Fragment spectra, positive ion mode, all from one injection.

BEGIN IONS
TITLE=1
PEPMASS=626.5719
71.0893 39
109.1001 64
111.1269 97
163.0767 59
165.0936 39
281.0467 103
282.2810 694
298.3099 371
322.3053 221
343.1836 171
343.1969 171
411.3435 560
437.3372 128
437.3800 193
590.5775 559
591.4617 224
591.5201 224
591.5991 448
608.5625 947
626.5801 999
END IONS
Likely the lipid Cer 38:1;O4 (C38H75NO5, [M+H]+). RT 11.5 min.

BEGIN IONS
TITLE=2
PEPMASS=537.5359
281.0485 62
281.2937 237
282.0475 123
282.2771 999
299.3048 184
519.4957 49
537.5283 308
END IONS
The ion is C34H69N2O2+. A better scan would help confirm this. RT 11.5 min.

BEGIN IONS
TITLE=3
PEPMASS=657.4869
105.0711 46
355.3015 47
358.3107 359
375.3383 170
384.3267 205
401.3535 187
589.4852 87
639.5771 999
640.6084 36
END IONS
The ion is C39H70KO5+. This ion alone may not settle the call. RT 11.5 min.

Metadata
Source given for the study: unidentified soil organisms
Acquired on: TripleTOF 5600
Method: positive mode, TripleTOF 5600
Material: soil
Study: Nitrogen deposition soil samples
